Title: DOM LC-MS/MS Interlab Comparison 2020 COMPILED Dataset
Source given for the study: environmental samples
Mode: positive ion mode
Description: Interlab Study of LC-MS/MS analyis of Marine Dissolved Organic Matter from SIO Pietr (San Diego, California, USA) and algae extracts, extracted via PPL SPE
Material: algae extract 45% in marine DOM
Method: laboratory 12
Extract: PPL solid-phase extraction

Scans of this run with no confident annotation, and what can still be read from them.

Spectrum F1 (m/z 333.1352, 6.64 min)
301.9013 = 100, 333.1358 = 98 <C18H21O6+ (precursor)>, 315.1615 = 77, 287.1656 = 70, 315.1247 = 54 <C18H19O5+ (loss of H2O)>, 287.1302 = 51 <C17H19O4+ (loss of CH2O2)>, 269.1548 = 50, 199.1130 = 45 <C14H15O+>, 241.1226 = 43 <C16H17O2+ (loss of C2H4O4)>, 273.1479 = 42, 109.0656 = 41 <C7H9O+>, 171.1174 = 41 <C13H15+>, 213.1288 = 41 <C15H17O+>, 227.1076 = 40 <C15H15O2+>, 159.1176 = 40 <C12H15+>, 133.1017 = 40, 259.1347 = 39 <C16H19O3+ (loss of C2H2O3)>, 161.0970 = 39 <C11H13O+>, 187.1125 = 39 <C13H15O+>, 248.1325 = 38, 107.0864 = 37 <C8H11+>, 185.0970 = 37 <C13H13O+>, 173.0968 = 37 <C12H13O+>, 269.1195 = 37 <C17H17O3+ (loss of CH2O2 + H2O)>, 273.1128 = 37 <C16H17O4+ (loss of C2H4O2)>, 157.1017 = 36 <C12H13+>, 203.1072 = 36 <C13H15O2+>, 123.0813 = 36, 185.1332 = 36 <C14H17+>, 135.0812 = 35, 119.0865 = 35 <C9H11+>, 145.1019 = 35 <C11H13+>, 95.0864 = 34 <C7H11+>, 83.0502 = 33 <C5H7O+>, 227.1435 = 33 <C16H19O+>, 106.0871 = 33
-> Composition C18H21O6+; not identified further.

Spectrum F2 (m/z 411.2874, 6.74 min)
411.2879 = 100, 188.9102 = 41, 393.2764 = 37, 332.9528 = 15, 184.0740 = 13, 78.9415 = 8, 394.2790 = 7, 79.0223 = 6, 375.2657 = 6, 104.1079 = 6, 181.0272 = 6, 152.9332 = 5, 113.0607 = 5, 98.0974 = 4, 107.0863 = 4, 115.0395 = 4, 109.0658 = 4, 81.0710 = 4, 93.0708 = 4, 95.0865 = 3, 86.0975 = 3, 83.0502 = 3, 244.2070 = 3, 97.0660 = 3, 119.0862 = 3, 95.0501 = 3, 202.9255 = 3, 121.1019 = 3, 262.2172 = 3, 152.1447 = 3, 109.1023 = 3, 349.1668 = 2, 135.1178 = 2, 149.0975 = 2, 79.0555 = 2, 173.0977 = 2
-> Mass differences fit H2O to 393.2764, 2 H2O to 375.2657. Fragments with one fitting formula: 152.1447 C10H18N+, 149.0975 C10H13O+, 135.1178 C10H15+, 119.0862 C9H11+, 115.0395 C5H7O3+, 113.0607 C6H9O2+, 109.1023 C8H13+, 109.0658 C7H9O+, 107.0863 C8H11+, 104.1079 C5H14NO+, 98.0974 C6H12N+, 97.0660 C6H9O+, 95.0865 C7H11+, 95.0501 C6H7O+, 93.0708 C7H9+, 86.0975 C5H12N+, 83.0502 C5H7O+, 81.0710 C6H9+, 79.0555 C6H7+.

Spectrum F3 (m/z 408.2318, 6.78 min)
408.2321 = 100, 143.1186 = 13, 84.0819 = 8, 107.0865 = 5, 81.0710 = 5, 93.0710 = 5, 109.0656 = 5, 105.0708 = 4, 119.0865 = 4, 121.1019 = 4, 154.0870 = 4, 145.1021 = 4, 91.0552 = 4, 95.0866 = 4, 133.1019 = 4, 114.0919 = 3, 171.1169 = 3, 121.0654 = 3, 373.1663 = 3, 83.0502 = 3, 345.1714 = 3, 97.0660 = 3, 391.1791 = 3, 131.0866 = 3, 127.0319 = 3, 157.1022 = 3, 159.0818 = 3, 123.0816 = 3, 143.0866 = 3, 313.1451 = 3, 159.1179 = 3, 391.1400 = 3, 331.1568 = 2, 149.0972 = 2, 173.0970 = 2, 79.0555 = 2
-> Fragments with one fitting formula: 159.1179 C12H15+, 157.1022 C12H13+, 149.0972 C10H13O+, 145.1021 C11H13+, 143.0866 C11H11+, 131.0866 C10H11+, 121.0654 C8H9O+, 119.0865 C9H11+, 114.0919 C6H12NO+, 109.0656 C7H9O+, 107.0865 C8H11+, 105.0708 C8H9+, 97.0660 C6H9O+, 95.0866 C7H11+, 93.0710 C7H9+, 91.0552 C7H7+, 84.0819 C5H10N+, 83.0502 C5H7O+, 81.0710 C6H9+, 79.0555 C6H7+.

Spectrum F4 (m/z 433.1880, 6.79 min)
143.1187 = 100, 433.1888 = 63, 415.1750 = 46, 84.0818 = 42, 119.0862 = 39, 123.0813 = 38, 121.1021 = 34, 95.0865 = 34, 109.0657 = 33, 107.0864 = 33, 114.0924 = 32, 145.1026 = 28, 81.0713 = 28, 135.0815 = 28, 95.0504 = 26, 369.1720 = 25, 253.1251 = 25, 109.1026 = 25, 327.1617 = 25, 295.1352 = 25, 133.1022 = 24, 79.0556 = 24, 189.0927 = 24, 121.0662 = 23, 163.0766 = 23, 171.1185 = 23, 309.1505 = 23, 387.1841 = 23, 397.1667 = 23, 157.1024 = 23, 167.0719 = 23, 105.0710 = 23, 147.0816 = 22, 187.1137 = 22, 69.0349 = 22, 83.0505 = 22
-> Mass differences fit 2 H2O to 397.1667, CH2O2 to 387.1841, CH2O2 + H2O to 369.1720, C6H12O6 to 253.1251. Fragments with one fitting formula: 171.1185 C13H15+, 167.0719 C9H11O3+, 157.1024 C12H13+, 145.1026 C11H13+, 143.1187 C7H15N2O+, 121.0662 C8H9O+, 119.0862 C9H11+, 114.0924 C6H12NO+, 109.1026 C8H13+, 109.0657 C7H9O+, 107.0864 C8H11+, 105.0710 C8H9+, 95.0865 C7H11+, 95.0504 C6H7O+, 84.0818 C5H10N+.

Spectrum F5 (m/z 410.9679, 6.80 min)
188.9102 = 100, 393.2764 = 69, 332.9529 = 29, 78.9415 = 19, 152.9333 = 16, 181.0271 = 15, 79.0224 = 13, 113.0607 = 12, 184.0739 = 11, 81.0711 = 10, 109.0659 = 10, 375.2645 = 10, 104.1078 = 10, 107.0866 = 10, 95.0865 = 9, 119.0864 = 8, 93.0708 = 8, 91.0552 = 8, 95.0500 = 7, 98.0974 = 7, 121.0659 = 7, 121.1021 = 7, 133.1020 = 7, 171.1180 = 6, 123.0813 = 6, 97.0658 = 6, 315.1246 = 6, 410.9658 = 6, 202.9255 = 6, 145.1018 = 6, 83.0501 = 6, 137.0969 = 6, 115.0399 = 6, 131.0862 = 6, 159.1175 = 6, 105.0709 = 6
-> Fragments with one fitting formula: 171.1180 C13H15+, 159.1175 C12H15+, 145.1018 C11H13+, 137.0969 C9H13O+, 131.0862 C10H11+, 121.0659 C8H9O+, 119.0864 C9H11+, 115.0399 C5H7O3+, 113.0607 C6H9O2+, 109.0659 C7H9O+, 107.0866 C8H11+, 105.0709 C8H9+, 104.1078 C5H14NO+, 98.0974 C6H12N+, 97.0658 C6H9O+, 95.0865 C7H11+, 95.0500 C6H7O+, 93.0708 C7H9+, 91.0552 C7H7+, 83.0501 C5H7O+, 81.0711 C6H9+.

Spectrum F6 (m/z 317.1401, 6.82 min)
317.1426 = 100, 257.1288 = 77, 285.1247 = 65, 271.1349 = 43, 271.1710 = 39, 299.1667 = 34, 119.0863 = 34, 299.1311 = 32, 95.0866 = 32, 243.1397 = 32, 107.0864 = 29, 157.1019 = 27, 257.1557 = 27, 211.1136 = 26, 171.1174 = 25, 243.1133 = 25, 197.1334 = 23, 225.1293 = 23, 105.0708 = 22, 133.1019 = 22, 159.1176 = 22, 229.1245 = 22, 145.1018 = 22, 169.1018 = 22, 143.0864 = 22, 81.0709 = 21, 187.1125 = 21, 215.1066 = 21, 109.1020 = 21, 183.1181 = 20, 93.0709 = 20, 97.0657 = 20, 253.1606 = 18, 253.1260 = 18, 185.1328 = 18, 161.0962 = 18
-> Mass differences fit H2O to 299.1311, CH2O2 to 271.1349, C2H2O3 to 243.1397. Fragments with one fitting formula: 171.1174 C13H15+, 169.1018 C13H13+, 159.1176 C12H15+, 157.1019 C12H13+, 145.1018 C11H13+, 143.0864 C11H11+, 119.0863 C9H11+, 109.1020 C8H13+, 107.0864 C8H11+, 105.0708 C8H9+, 97.0657 C6H9O+, 95.0866 C7H11+, 93.0709 C7H9+, 81.0709 C6H9+.

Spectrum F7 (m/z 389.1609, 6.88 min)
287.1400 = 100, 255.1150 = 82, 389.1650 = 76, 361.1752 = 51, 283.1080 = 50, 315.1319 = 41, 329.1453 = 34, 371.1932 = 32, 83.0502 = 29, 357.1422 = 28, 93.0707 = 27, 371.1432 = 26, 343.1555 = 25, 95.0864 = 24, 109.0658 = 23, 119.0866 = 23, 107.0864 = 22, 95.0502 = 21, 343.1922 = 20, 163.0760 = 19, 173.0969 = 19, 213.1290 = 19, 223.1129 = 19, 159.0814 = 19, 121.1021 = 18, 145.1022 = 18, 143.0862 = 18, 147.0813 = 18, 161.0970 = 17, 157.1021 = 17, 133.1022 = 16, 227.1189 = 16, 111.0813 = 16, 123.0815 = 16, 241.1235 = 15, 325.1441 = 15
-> Mass differences fit CH2O2 to 343.1555, CH2O2 + H2O to 325.1441, C6H8O6 to 213.1290. Fragments with one fitting formula: 157.1021 C12H13+, 145.1022 C11H13+, 143.0862 C11H11+, 119.0866 C9H11+, 111.0813 C7H11O+, 109.0658 C7H9O+, 107.0864 C8H11+, 95.0864 C7H11+, 95.0502 C6H7O+, 93.0707 C7H9+, 83.0502 C5H7O+.

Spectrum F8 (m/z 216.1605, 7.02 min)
184.1341 = 100 <C10H18NO2+ (loss of CH4O)>, 139.1124 = 54 <C9H15O+ (loss of C2H7NO2)>, 121.1020 = 52, 155.0710 = 47, 173.0821 = 36, 111.0449 = 23 <C6H7O2+>, 69.0710 = 20 <C5H9+>, 171.1177 = 19, 81.0709 = 18 <C6H9+>, 93.0708 = 17 <C7H9+>, 97.1021 = 17 <C7H13+>, 156.1391 = 16 <C9H18NO+ (loss of C2H4O2)>, 129.0554 = 16 <C6H9O3+ (loss of C5H13N)>, 157.1019 = 15, 83.0502 = 14 <C5H7O+>, 100.0766 = 13 <C5H10NO+>, 131.0862 = 12 <C10H11+ (loss of CH11NO3)>, 149.0968 = 12 <C10H13O+ (loss of CH9NO2)>, 143.0862 = 12, 138.1283 = 11 <C9H16N+ (loss of C2H6O3)>, 55.0554 = 11 <C4H7+>, 97.0659 = 11 <C6H9O+>, 107.0865 = 11 <C8H11+>, 95.0865 = 10 <C7H11+>, 111.1178 = 10 <C8H15+>, 67.0553 = 9 <C5H7+>, 189.0917 = 9, 185.1375 = 8, 171.0807 = 8, 175.1125 = 8, 175.0763 = 8, 145.1020 = 7 <C11H13+ (loss of H9NO3)>, 119.0863 = 7 <C9H11+ (loss of C2H11NO3)>, 199.1131 = 7, 173.0968 = 7, 101.0606 = 7 <C5H9O2+>
-> Likely formula C11H21NO3 ([M+H]+, ion C11H22NO3+).

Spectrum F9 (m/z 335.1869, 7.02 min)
317.1399 = 100, 335.1873 = 94 <C19H27O5+ (precursor)>, 289.1453 = 93 <C17H21O4+ (loss of C2H6O)>, 229.1236 = 76 <C15H17O2+>, 271.1344 = 72 <C17H19O3+ (loss of C2H8O2)>, 317.1770 = 64 <C19H25O4+ (loss of H2O)>, 119.0863 = 57 <C9H11+>, 275.1298 = 56 <C16H19O4+ (loss of C3H8O)>, 243.1388 = 56 <C16H19O2+ (loss of C3H8O3)>, 215.1079 = 51 <C14H15O2+>, 318.2087 = 49, 107.0864 = 49 <C8H11+>, 290.2126 = 49, 157.1020 = 47 <C12H13+>, 187.1127 = 47 <C13H15O+>, 145.1018 = 45 <C11H13+>, 109.0657 = 45 <C7H9O+>, 201.1285 = 45 <C14H17O+>, 159.1178 = 45 <C12H15+>, 133.1016 = 44, 135.0811 = 44, 271.1701 = 43 <C18H23O2+ (loss of CH2O2 + H2O)>, 257.1188 = 43 <C16H17O3+ (loss of C3H10O2)>, 123.0814 = 43, 173.0972 = 43 <C12H13O+>, 105.0708 = 41 <C8H9+>, 81.0709 = 41 <C6H9+>, 83.0502 = 40 <C5H7O+>, 95.0865 = 40 <C7H11+>, 299.1290 = 38, 93.0709 = 38 <C7H9+>, 171.1176 = 38 <C13H15+>, 161.0969 = 37 <C11H13O+>, 299.1662 = 37 <C19H23O3+ (loss of 2 H2O)>, 289.1811 = 37 <C18H25O3+ (loss of CH2O2)>, 109.1021 = 36 <C8H13+>
-> Composition C19H27O5+; not identified further.

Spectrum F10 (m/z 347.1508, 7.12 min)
347.1511 = 100 <C19H23O6+ (precursor)>, 329.1770 = 68, 301.1451 = 57 <C18H21O4+ (loss of CH2O2)>, 301.1815 = 51, 329.1399 = 51 <C19H21O5+ (loss of H2O)>, 119.0865 = 49 <C9H11+>, 241.1230 = 47 <C16H17O2+>, 161.0968 = 47 <C11H13O+>, 287.1659 = 45, 283.1708 = 44, 157.1017 = 43 <C12H13+>, 255.1391 = 42 <C17H19O2+ (loss of C2H4O4)>, 107.0864 = 41 <C8H11+>, 133.1020 = 40, 121.1019 = 39, 95.0865 = 38 <C7H11+>, 105.0708 = 37 <C8H9+>, 93.0709 = 37 <C7H9+>, 173.0970 = 36 <C12H13O+>, 171.1171 = 36 <C13H15+>, 273.1864 = 36, 159.1179 = 36 <C12H15+>, 287.1305 = 34 <C17H19O4+ (loss of C2H4O2)>, 135.0811 = 34, 145.1021 = 34 <C11H13+>, 283.1345 = 34 <C18H19O3+ (loss of CH2O2 + H2O)>, 95.0501 = 33 <C6H7O+>, 199.1127 = 33 <C14H15O+>, 187.1124 = 32 <C13H15O+>, 69.0710 = 31 <C5H9+>, 123.0812 = 31, 83.0503 = 31 <C5H7O+>, 227.1079 = 30 <C15H15O2+>, 227.1436 = 29 <C16H19O+>, 81.0709 = 29 <C6H9+>, 311.1656 = 29
-> Composition C19H23O6+; not identified further. A better scan would help confirm this.

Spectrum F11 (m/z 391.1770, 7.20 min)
391.1760 = 100 <C21H27O7+ (precursor)>, 373.1641 = 56, 149.0239 = 52 <C8H5O3+>, 327.1596 = 43 <C20H23O4+ (loss of CH2O2 + H2O)>, 107.0863 = 35 <C8H11+>, 345.1709 = 33 <C20H25O5+ (loss of CH2O2)>, 133.1018 = 32, 313.1452 = 32 <C19H21O4+ (loss of C2H6O3)>, 81.0708 = 32 <C6H9+>, 95.0865 = 31 <C7H11+>, 135.0813 = 30, 93.0711 = 30 <C7H9+>, 97.0656 = 29 <C6H9O+>, 215.1079 = 29 <C14H15O2+>, 145.1018 = 29 <C11H13+>, 111.0449 = 28 <C6H7O2+>, 109.0658 = 27 <C7H9O+>, 171.1175 = 27 <C13H15+>, 121.1018 = 26, 105.0707 = 26 <C8H9+>, 157.1021 = 25 <C12H13+>, 331.1555 = 25 <C19H23O5+ (loss of C2H4O2)>, 299.1649 = 25 <C19H23O3+ (loss of C2H4O4)>, 285.1504 = 24 <C18H21O3+>, 119.0861 = 24 <C9H11+>, 225.1292 = 24 <C16H17O+>, 95.0502 = 23 <C6H7O+>, 217.1228 = 23 <C14H17O2+>, 271.1340 = 23 <C17H19O3+>, 123.0813 = 23, 69.0711 = 23 <C5H9+>, 267.1394 = 23 <C18H19O2+>, 374.1611 = 22, 197.1326 = 22, 109.1022 = 22 <C8H13+>, 199.1127 = 22 <C14H15O+>
-> Likely formula C21H26O7 ([M+H]+, ion C21H27O7+).
Candidates for C21H26O7 [M+H]+, with the chance of each: Salvinorin B, COC(=O)C1CC(O)C(=O)C2C1(C)CCC1C(=O)OC(c3ccoc3)CC12C (0.10); other (0.90)

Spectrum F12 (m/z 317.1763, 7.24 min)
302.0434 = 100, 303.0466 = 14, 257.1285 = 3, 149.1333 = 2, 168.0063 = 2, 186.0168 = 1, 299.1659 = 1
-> Tentative composition C19H25O4+. Possibly formed in the source.

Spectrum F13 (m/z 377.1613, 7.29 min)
377.1604 = 100 <C20H25O7+ (precursor)>, 271.1346 = 56 <C17H19O3+>, 359.1485 = 54, 331.1552 = 49 <C19H23O5+ (loss of CH2O2)>, 119.0862 = 47 <C9H11+>, 95.0865 = 45 <C7H11+>, 359.1927 = 44, 229.1235 = 42 <C15H17O2+>, 109.0658 = 41 <C7H9O+>, 81.0708 = 38 <C6H9+>, 123.0813 = 38, 83.0503 = 38 <C5H7O+>, 95.0499 = 37 <C6H7O+>, 313.1454 = 37 <C19H21O4+ (loss of CH2O2 + H2O)>, 121.1020 = 37, 99.0450 = 36 <C5H7O2+>, 109.1020 = 35 <C8H13+>, 107.0865 = 35 <C8H11+>, 133.1014 = 35, 171.1174 = 35 <C13H15+>, 93.0708 = 35 <C7H9+>, 105.0705 = 34 <C8H9+>, 313.1815 = 33, 157.1016 = 32 <C12H13+>, 147.1175 = 32 <C11H15+>, 97.0658 = 31 <C6H9O+>, 173.0968 = 31 <C12H13O+>, 125.0972 = 30 <C8H13O+>, 145.1014 = 29 <C11H13+>, 341.1767 = 28, 121.0654 = 28 <C8H9O+>, 257.1178 = 28 <C16H17O3+>, 211.1120 = 28, 135.0813 = 28, 317.1400 = 28 <C18H21O5+ (loss of C2H4O2)>, 225.1282 = 27 <C16H17O+>
-> Likely formula C20H24O7 ([M+H]+, ion C20H25O7+).

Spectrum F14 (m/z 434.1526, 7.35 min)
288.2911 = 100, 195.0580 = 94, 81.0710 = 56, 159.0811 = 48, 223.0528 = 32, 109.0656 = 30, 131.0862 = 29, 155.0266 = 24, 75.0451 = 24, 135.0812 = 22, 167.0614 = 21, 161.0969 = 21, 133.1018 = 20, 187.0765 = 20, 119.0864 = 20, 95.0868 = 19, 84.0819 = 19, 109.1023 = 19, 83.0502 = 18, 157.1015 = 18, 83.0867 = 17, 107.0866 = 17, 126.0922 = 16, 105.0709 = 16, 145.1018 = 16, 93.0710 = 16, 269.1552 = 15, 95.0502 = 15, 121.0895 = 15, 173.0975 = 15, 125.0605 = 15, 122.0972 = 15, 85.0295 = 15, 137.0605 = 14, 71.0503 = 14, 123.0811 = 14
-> Fragments with one fitting formula: 157.1015 C12H13+, 145.1018 C11H13+, 131.0862 C10H11+, 126.0922 C7H12NO+, 125.0605 C7H9O2+, 122.0972 C8H12N+, 119.0864 C9H11+, 109.1023 C8H13+, 109.0656 C7H9O+, 107.0866 C8H11+, 105.0709 C8H9+, 95.0868 C7H11+, 95.0502 C6H7O+, 93.0710 C7H9+, 85.0295 C4H5O2+, 84.0819 C5H10N+, 83.0867 C6H11+, 83.0502 C5H7O+, 81.0710 C6H9+, 75.0451 C3H7O2+, 71.0503 C4H7O+.

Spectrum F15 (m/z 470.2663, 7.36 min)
470.2667 = 100 <C26H36N3O5+ (precursor)>, 408.2188 = 81 <C25H30NO4+ (loss of CH6N2O)>, 285.1244 = 32 <C16H17N2O3+>, 257.1300 = 31 <C15H17N2O2+>, 317.1504 = 28 <C17H21N2O4+>, 453.2408 = 24 <C26H33N2O5+ (loss of NH3)>, 215.1286 = 20 <C11H19O4+>, 425.2462 = 18 <C25H33N2O4+ (loss of CH3NO)>, 409.2246 = 12, 109.0655 = 10 <C7H9O+>, 81.0711 = 9 <C6H9+>, 95.0864 = 8 <C7H11+>, 421.2113 = 8, 109.1020 = 8 <C8H13+>, 93.0708 = 8 <C7H9+>, 161.0967 = 8 <C11H13O+>, 119.0861 = 8 <C9H11+>, 105.0707 = 8 <C8H9+>, 121.1018 = 7, 97.0657 = 7 <C6H9O+>, 107.0864 = 7 <C8H11+>, 123.0811 = 7, 111.0814 = 7 <C7H11O+>, 99.0450 = 6 <C5H7O2+>, 173.0970 = 6 <C12H13O+>, 83.0502 = 6 <C5H7O+>, 133.1017 = 6, 376.1929 = 6 <C24H26NO3+ (loss of C2H10N2O2)>, 145.1019 = 6 <C11H13+>, 137.0599 = 5 <C8H9O2+>, 347.1161 = 5, 95.0501 = 5 <C6H7O+>, 163.0764 = 5 <C10H11O2+>, 121.0655 = 5 <C8H9O+>, 153.0918 = 5 <C9H13O2+>, 69.0345 = 5 <C4H5O+>
-> Tentative composition C26H36N3O5+. A better scan would help confirm this.

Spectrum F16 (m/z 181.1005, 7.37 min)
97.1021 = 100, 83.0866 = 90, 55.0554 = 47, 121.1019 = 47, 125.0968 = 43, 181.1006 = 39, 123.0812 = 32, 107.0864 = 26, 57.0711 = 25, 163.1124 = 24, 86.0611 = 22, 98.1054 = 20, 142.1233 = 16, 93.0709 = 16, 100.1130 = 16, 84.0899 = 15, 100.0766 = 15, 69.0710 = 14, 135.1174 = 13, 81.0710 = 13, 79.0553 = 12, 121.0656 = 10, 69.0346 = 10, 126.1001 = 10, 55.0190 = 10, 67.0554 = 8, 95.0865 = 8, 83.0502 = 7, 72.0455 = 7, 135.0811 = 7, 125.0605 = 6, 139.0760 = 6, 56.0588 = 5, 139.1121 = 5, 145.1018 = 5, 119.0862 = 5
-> Fragments with one fitting formula: 107.0864 C8H11+, 100.1130 C6H14N+, 93.0709 C7H9+, 81.0710 C6H9+, 79.0553 C6H7+, 67.0554 C5H7+.
